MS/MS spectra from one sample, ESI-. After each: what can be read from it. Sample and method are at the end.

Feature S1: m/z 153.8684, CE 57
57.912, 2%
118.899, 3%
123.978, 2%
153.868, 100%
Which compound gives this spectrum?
Reads as inorganic or metal-containing ion. A better scan would help confirm this. RT = 6.8 min

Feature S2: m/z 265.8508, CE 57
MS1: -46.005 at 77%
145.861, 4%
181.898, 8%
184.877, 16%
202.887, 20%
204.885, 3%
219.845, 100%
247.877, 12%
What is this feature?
Reads as inorganic or metal-containing ion. RT = 6.8 min

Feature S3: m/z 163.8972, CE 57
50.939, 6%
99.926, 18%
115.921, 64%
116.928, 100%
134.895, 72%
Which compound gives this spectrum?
Reads as inorganic or metal-containing ion. RT = 6.8 min

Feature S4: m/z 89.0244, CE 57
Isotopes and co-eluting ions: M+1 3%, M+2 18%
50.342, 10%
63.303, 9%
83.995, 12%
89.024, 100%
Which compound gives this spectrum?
Ion formula probably C3H5O3-. A better scan would help confirm this. RT = 6.8 min

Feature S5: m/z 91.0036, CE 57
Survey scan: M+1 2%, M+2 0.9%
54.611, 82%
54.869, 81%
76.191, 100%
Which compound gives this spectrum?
Ion formula probably C2H3O4-. A better scan would help confirm this. Some main peaks are unassigned, so the spectrum may be mixed. RT = 6.8 min

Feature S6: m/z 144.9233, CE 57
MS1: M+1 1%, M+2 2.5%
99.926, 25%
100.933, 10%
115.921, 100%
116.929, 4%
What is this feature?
Reads as inorganic or metal-containing ion. RT = 6.8 min

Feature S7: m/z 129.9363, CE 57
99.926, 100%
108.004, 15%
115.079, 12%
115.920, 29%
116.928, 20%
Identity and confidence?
Reads as metal adduct ion. RT = 6.8 min

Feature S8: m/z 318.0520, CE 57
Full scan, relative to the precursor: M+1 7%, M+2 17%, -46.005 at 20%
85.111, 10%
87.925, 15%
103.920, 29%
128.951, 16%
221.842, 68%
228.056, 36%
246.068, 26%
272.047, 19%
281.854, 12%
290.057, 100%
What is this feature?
Mass differences fit CO to 290.057, CH2O2 to 272.047. No formula scored well. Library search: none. RT = 6.8 min

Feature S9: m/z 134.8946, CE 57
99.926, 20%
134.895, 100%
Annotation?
Reads as inorganic or metal-containing ion. A better scan would help confirm this. RT = 6.9 min

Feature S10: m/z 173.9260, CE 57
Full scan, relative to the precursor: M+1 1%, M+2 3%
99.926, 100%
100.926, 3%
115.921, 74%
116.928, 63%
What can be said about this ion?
Reads as metal adduct ion. RT = 6.9 min

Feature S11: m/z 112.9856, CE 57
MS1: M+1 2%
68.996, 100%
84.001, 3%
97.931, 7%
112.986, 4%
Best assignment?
[M-H]- of C2HF3O2; best candidate, uncertain: Trifluoroacetic acid, O=C(O)C(F)(F)F. Likely class: Carboxylic acids and derivatives. RT = 6.9 min.
Chance of each structure for C2HF3O2 [M-H]-: Trifluoroacetic acid, O=C(O)C(F)(F)F: 0.60; 2,2-difluoro-2-hydroxyacetyl fluoride, O=C(F)C(O)(F)F: 0.11; 3,3,4-trifluorodioxetane, FC1OOC1(F)F: 0.05; something else: 0.24
Peaks: 68.996 CF3-; 112.986 C2F3O2- precursor

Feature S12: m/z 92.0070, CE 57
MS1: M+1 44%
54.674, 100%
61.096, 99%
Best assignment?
Ion formula probably C2H3O4-. The selected precursor is its M+1 isotope peak. RT = 6.9 min

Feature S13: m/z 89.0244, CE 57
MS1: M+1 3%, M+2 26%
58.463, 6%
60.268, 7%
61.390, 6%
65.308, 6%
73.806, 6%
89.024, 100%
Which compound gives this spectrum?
Composition C3H5O3-; not identified further. A better scan would help confirm this. RT = 6.9 min

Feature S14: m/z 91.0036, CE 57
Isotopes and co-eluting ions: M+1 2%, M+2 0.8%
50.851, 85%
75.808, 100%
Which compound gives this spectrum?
Ion formula probably C2H3O4-. A better scan would help confirm this. Some main peaks are unassigned, so the spectrum may be mixed. RT = 6.9 min

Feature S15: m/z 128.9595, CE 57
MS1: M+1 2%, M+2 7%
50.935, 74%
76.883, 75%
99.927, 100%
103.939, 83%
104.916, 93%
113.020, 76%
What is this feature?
Reads as inorganic or metal-containing ion. RT = 6.9 min

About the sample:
Mass spectrometer: Thermo Q Exactive HF hybrid Orbitrap
Run type: blank
Dataset: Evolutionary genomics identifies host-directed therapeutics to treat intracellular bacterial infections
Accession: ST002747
